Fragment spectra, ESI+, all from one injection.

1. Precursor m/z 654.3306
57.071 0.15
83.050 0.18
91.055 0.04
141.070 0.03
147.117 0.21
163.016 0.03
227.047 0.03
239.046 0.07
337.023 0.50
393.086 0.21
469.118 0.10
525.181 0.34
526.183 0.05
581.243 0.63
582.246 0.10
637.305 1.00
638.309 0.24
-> Tentatively CC(C)(C)c1ccc(OP2(=O)OCC3(CO2)COP(=O)(Oc2ccc(C(C)(C)C)cc2C(C)(C)C)OC3)c(C(C)(C)C)c1 (C33H50O8P2, [M+NH4]+). Confidence 0.64. Observed at 99 s.
Ranked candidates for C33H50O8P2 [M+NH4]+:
0.64 CC(C)(C)c1ccc(OP2(=O)OCC3(CO2)COP(=O)(Oc2ccc(C(C)(C)C)cc2C(C)(C)C)OC3)c(C(C)(C)C)c1
0.36 something else
Assigned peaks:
57.071: C4H9+
83.050: C5H7O+
147.117: C11H15+
393.086: C15H23O8P2+
469.118: C21H27O8P2+ (C12H27N lost)
525.181: C25H35O8P2+ (C8H19N lost)
581.243: C29H43O8P2+ (C4H11N lost)
637.305: C33H51O8P2+ (NH3 lost)

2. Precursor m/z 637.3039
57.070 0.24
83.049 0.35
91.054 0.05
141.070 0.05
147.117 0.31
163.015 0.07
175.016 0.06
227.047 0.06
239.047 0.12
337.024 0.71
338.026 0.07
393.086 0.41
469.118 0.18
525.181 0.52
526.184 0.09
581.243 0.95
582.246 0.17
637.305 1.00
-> Ion formula probably C33H51O8P2+. Confidence 0.77. Observed at 99 s.
Assigned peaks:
57.070: C4H9+
83.049: C5H7O+
91.054: C7H7+
141.070: C11H9+
147.117: C11H15+
163.015: C5H8O4P+
175.016: C6H8O4P+
227.047: C10H12O4P+
393.086: C15H23O8P2+
469.118: C21H27O8P2+ (C12H24 lost)
525.181: C25H35O8P2+ (C8H16 lost)
581.243: C29H43O8P2+ (C4H8 lost)
637.305: C33H51O8P2+ (precursor)

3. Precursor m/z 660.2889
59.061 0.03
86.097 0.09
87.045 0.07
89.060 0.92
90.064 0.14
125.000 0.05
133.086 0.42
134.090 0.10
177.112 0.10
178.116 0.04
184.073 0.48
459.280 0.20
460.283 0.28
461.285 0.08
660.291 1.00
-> Fragments with one fitting formula: 89.060 C4H9O2+, 87.045 C4H7O2+, 86.097 C5H12N+. Observed at 100 s.

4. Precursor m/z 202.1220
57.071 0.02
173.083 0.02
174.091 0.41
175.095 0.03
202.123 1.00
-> Tentatively 6-ethoxy-2,4-dimethylquinoline, CCOc1ccc2nc(C)cc(C)c2c1 (C13H15NO, [M+H]+). Class: Quinolines and derivatives. Confidence 0.67. Observed at 101 s.
Ranked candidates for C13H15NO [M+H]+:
0.67 6-ethoxy-2,4-dimethylquinoline, CCOc1ccc2nc(C)cc(C)c2c1
0.33 something else
Assigned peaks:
174.091: C11H12NO+ (C2H4 lost)
202.123: C13H16NO+ (precursor)

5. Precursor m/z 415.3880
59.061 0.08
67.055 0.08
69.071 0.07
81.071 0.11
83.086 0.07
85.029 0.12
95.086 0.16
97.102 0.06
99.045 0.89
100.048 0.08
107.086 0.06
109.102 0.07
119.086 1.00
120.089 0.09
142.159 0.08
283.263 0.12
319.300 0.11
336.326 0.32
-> Fragments with one fitting formula: 142.159 C9H20N+, 119.086 C9H11+, 109.102 C8H13+, 107.086 C8H11+, 97.102 C7H13+, 95.086 C7H11+, 85.029 C4H5O2+, 83.086 C6H11+, 81.071 C6H9+, 69.071 C5H9+, 67.055 C5H7+, 59.061 C2H7N2+. Candidate ion formulas, none certain: C24H51N2O3+ (score 0.47, explains 96%). Observed at 101 s.

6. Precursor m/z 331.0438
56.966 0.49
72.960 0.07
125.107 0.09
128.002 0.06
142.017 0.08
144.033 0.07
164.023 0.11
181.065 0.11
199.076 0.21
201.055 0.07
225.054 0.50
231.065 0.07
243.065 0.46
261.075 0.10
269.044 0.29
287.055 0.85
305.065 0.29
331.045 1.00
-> Precursor loses CO2 to 287.055. Fragments with one fitting formula: 125.107 C7H13N2+. Observed at 102 s.

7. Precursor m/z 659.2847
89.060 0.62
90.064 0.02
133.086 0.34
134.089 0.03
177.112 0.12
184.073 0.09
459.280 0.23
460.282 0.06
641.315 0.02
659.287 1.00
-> Tentatively CC(C)(C)c1ccc(OP2(=O)OCC3(CO2)COP(=O)(Oc2ccc(C(C)(C)C)cc2C(C)(C)C)OC3)c(C(C)(C)C)c1 (C33H50O8P2, [M+Na]+). Another ion of the same compound would help confirm this. Confidence 0.60. Observed at 102 s.
Assigned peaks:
184.073: C9H12O4+•
659.287: C33H50NaO8P2+ (precursor)

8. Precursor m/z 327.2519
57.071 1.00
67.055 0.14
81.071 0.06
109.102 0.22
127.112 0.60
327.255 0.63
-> Ion formula probably C19H35O4+. Observed at 102 s.
Assigned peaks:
57.071: C4H9+
67.055: C5H7+
81.071: C6H9+
109.102: C8H13+
127.112: C8H15O+
327.255: C19H35O4+ (precursor)

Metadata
Run details: run type: pooled QC
Dataset: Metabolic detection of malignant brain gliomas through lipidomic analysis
